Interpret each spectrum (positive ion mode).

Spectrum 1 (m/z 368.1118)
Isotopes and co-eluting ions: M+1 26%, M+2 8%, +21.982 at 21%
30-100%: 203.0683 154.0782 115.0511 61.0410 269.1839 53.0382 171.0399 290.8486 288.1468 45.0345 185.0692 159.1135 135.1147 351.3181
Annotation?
Precursor loses HPO3 to 288.1468. Small ions: 45.0345 C2H5O+. Retention 759 s. CE 20.

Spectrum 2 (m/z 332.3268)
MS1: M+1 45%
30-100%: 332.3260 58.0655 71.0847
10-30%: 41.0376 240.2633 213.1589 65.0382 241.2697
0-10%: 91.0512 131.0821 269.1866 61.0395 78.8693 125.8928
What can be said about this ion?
Tentatively Benzyl-dimethyl-tetradecylammonium, CCCCCCCCCCCCCC[N+](C)(C)Cc1ccccc1 or a related isomer (C23H42N, [M]+). Confidence 0.56. Retention 756 s. CE 20.
Fragment ions: m/z 41.0376 C3H5+; m/z 58.0655 C3H8N+; m/z 65.0382 C5H5+; m/z 71.0847 C5H11+; m/z 332.3260 precursor
Candidates for C23H42N [M]+, with the chance of each: Benzyl-dimethyl-tetradecylammonium, CCCCCCCCCCCCCC[N+](C)(C)Cc1ccccc1 56%; benzyl-dimethyl-(2-methyltridecyl)azanium, CCCCCCCCCCCC(C)C[N+](C)(C)Cc1ccccc1 3%; none of these 41%

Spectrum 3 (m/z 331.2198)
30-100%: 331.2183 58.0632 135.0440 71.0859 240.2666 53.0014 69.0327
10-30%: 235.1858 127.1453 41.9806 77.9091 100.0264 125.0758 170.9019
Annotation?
Small ions: 71.0859 C5H11+, 58.0632 C3H8N+. Retention 753 s. CE 20.

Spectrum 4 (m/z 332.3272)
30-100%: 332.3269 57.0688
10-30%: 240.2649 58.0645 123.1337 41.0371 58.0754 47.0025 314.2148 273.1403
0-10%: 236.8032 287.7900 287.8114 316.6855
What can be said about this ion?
Tentatively Benzyl-dimethyl-tetradecylammonium, CCCCCCCCCCCCCC[N+](C)(C)Cc1ccccc1 or a related isomer (C23H42N, [M]+). This scan alone may not settle the call. Confidence 0.52. Retention 754 s. CE 20.
Fragment ions: m/z 41.0371 C3H5+; m/z 57.0688 C4H9+; m/z 58.0645 C3H8N+; m/z 240.2649 C16H34N+ loss of C7H8; m/z 332.3269 precursor
Candidates for C23H42N [M]+, with the chance of each: Benzyl-dimethyl-tetradecylammonium, CCCCCCCCCCCCCC[N+](C)(C)Cc1ccccc1 52%; benzyl-dimethyl-(2-methyltridecyl)azanium, CCCCCCCCCCCC(C)C[N+](C)(C)Cc1ccccc1 3%; none of these 45%

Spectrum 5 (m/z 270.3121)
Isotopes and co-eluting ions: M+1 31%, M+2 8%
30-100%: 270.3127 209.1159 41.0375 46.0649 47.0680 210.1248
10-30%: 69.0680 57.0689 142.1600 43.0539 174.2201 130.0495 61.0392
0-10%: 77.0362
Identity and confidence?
Ion formula probably C18H40N+. Likely class: Organonitrogen compounds. Confidence 0.65. Retention 758 s. CE 20.
Fragment ions: m/z 41.0375 C3H5+; m/z 43.0539 C3H7+; m/z 46.0649 C2H8N+; m/z 57.0689 C4H9+; m/z 69.0680 C5H9+; m/z 142.1600 C9H20N+ loss of C9H20; m/z 270.3127 precursor

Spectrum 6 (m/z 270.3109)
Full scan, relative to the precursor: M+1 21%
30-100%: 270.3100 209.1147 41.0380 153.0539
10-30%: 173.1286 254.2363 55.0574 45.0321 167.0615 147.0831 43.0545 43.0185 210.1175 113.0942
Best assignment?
Small ions: 45.0321 C2H5O+, 43.0545 C3H7+, 43.0185 C2H3O+, 41.0380 C3H5+. Retention 758 s. CE 20.

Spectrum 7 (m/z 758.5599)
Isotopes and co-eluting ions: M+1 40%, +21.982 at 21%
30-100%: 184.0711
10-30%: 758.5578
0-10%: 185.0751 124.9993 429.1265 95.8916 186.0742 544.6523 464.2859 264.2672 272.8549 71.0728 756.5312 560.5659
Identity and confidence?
Tentatively the lipid PC 34:2 (C42H80NO8P, [M+H]+). Confidence 0.53. Retention 756 s. CE 20.
Fragment ions: m/z 124.9993 C2H6O4P+; m/z 184.0711 C5H15NO4P+; m/z 758.5578 precursor

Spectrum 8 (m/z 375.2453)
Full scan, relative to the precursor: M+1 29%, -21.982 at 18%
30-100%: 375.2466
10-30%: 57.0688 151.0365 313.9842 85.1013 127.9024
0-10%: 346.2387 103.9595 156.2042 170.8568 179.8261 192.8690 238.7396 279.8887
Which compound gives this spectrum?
Small ions: 85.1013 C6H13+, 57.0688 C4H9+. Retention 753 s. CE 20.

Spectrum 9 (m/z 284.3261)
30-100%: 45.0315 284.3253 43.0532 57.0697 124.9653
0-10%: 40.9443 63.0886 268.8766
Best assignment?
Small ions: 57.0697 C4H9+, 45.0315 C2H5O+, 43.0532 C3H7+. Retention 756 s. CE 20.

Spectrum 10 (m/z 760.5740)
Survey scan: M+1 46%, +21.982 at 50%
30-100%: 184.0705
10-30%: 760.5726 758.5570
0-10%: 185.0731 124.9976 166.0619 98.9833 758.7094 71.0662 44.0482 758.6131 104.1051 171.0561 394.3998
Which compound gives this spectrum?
C42H83NO8P+; most likely C42H82NO8P as [M+H]+. No structure assigned. This scan alone may not settle the call. Confidence 0.82. Retention 754 s. CE 20.
Fragment ions: m/z 124.9976 C2H6O4P+; m/z 166.0619 C5H13NO3P+; m/z 184.0705 C5H15NO4P+; m/z 760.5726 precursor

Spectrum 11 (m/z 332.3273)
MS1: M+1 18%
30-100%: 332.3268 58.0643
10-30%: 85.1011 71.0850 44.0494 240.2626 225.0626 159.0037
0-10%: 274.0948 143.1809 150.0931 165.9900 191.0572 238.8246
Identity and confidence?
[M]+ of C23H42N; probably Benzyl-dimethyl-tetradecylammonium, CCCCCCCCCCCCCC[N+](C)(C)Cc1ccccc1 or a near isomer. Confidence 0.84. Retention 755 s. CE 20.
Fragment ions: m/z 44.0494 C2H6N+; m/z 58.0643 C3H8N+; m/z 71.0850 C5H11+; m/z 85.1011 C6H13+; m/z 332.3268 precursor
Candidates for C23H42N [M]+, with the chance of each: Benzyl-dimethyl-tetradecylammonium, CCCCCCCCCCCCCC[N+](C)(C)Cc1ccccc1 84%; none of these 16%

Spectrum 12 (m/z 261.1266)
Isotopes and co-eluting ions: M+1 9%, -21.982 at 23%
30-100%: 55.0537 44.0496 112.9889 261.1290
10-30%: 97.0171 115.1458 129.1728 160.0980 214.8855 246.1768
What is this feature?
Small ions: 115.1458 C8H19+, 55.0537 C4H7+, 44.0496 C2H6N+. Retention 755 s. CE 20.

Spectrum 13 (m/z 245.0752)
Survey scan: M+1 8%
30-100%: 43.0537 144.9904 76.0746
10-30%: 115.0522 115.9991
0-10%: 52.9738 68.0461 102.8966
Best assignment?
Small ions: 76.0746 C3H10NO+, 43.0537 C3H7+. Retention 755 s. CE 20.

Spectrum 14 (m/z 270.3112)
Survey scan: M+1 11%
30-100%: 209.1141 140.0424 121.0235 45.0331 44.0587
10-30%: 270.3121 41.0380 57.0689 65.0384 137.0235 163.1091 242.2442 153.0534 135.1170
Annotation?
Ion formula C18H40N+; adduct and structure open. This scan alone may not settle the call. Much of the strong signal is not assigned to this ion. Retention 756 s. CE 20.

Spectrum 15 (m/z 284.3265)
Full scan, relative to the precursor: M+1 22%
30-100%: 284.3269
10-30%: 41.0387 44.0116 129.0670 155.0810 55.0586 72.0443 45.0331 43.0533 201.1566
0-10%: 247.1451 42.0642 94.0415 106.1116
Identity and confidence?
Ion formula C19H42N+; adduct and structure open. This scan alone may not settle the call. Retention 758 s. CE 20.

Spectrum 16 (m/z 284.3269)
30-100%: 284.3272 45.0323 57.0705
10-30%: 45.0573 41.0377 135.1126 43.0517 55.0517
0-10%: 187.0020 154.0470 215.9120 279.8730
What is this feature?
Ion formula C19H42N+; adduct and structure open. This scan alone may not settle the call. Retention 757 s. CE 20.

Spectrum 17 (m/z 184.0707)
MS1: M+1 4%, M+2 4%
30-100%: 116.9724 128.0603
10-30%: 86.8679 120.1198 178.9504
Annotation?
Ion formula C5H15NO4P+; adduct and structure open. Possibly formed in the source. Much of the strong signal is not assigned to this ion. Retention 758 s. CE 20.

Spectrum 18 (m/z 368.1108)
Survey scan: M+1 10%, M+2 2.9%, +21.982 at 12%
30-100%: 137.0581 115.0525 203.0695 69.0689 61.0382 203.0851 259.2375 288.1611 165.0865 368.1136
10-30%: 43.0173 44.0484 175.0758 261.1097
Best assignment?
Small ions: 69.0689 C5H9+, 44.0484 C2H6N+, 43.0173 C2H3O+. Ranked ion formulas (unconfirmed): C12H22N3O8S+ 0.19. Retention 756 s. CE 20.

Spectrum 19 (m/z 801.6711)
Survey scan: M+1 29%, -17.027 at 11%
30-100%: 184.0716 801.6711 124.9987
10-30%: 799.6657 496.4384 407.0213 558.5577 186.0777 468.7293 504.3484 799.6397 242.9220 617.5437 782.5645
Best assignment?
Tentatively the lipid SM 41:1;O2 (C46H93N2O6P, [M+H]+). Confidence 0.58. Retention 757 s. CE 20.
Fragment ions: m/z 184.0716 C5H15NO4P+; m/z 558.5577 C38H72NO+; m/z 801.6711 precursor

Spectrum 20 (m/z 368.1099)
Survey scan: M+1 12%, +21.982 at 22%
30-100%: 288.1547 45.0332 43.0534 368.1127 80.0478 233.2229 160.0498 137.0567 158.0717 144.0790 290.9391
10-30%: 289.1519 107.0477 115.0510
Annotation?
Precursor loses SO3 to 288.1547. Small ions: 45.0332 C2H5O+, 43.0534 C3H7+. Ranked ion formulas (unconfirmed): C12H22N3O8S+ 0.15. Retention 754 s. CE 20.

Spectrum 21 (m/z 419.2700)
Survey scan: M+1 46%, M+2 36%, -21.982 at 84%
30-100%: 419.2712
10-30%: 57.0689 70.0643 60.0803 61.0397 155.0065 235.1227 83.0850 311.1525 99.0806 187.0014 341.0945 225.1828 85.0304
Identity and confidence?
Small ions: 83.0850 C6H11+, 70.0643 C4H8N+, 60.0803 C3H10N+, 57.0689 C4H9+. Retention 755 s. CE 20.

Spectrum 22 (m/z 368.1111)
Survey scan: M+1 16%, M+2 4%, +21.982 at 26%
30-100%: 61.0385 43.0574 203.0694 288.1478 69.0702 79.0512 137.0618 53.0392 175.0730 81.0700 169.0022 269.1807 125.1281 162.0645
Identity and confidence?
Precursor loses HPO3 to 288.1478. Small ions: 81.0700 C6H9+, 69.0702 C5H9+, 53.0392 C4H5+. Retention 758 s. CE 20.

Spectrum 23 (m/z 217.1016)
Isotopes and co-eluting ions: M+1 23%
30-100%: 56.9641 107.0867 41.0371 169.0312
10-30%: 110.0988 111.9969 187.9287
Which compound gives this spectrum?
Small ions: 107.0867 C8H11+, 41.0371 C3H5+. Retention 758 s. CE 20.

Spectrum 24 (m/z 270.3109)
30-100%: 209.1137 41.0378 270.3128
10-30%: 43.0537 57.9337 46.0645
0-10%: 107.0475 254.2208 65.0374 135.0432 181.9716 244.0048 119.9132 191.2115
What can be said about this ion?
Ion formula C18H40N+; adduct and structure open. This scan alone may not settle the call. Much of the strong signal is not assigned to this ion. Retention 756 s. CE 20.

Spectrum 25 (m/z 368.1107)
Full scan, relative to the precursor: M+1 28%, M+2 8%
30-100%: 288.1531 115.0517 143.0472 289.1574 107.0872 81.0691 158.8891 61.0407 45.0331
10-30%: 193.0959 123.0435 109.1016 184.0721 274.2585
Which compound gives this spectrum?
Precursor loses SO3 to 288.1531. Small ions: 109.1016 C8H13+, 45.0331 C2H5O+. Ranked ion formulas (unconfirmed): C12H22N3O8S+ 0.09. Retention 757 s. CE 20.

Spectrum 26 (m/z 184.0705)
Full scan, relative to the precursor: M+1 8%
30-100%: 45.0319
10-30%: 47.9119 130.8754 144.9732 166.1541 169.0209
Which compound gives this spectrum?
Ion formula probably C5H15NO4P+. Possibly formed in the source. Confidence 0.73. Retention 755 s. CE 20.
Fragment ions: m/z 45.0319 C2H5O+ loss of C3H10NO3P

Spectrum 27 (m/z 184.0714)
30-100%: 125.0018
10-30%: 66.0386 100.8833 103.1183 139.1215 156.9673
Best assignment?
Ion formula C5H15NO4P+; adduct and structure open. Possibly formed in the source. Much of the strong signal is not assigned to this ion. Retention 754 s. CE 20.

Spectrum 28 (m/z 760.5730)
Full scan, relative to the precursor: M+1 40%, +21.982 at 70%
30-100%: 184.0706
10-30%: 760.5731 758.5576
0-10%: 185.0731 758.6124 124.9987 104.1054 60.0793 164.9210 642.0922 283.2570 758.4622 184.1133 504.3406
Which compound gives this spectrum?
C42H83NO8P+; most likely C42H82NO8P as [M+H]+. No structure assigned. Likely class: Glycerophospholipids. This scan alone may not settle the call. Confidence 0.79. Retention 754 s. CE 20.
Fragment ions: m/z 184.0706 C5H15NO4P+; m/z 760.5731 precursor

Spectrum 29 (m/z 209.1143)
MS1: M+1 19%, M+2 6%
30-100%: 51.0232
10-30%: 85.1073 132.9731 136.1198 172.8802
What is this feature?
C12H17O3+; most likely C12H16O3 as [M+H]+. No structure assigned. This scan alone may not settle the call. Confidence 0.85. Retention 759 s. CE 20.
Fragment ions: m/z 51.0232 C4H3+ loss of C8H14O3
Candidates for C12H16O3 [M+H]+, with the chance of each: 1-(2,4-dihydroxyphenyl)-1-hexanone, CCCCCC(=O)c1ccc(O)cc1O 11%; none of these 89%

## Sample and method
Organism or sample type: Homo sapiens
Instrument: Bruker TIMS tof MS
Sample: material: urine; extract: untreated raw urine; factor: Metabolite peak Area; chromatography: Reversed phase; Bruker Intensity Solo 1.8 C18-2 (2.1 × 100 mm 1.8 μm 90 Å); sample source: Urine
Title: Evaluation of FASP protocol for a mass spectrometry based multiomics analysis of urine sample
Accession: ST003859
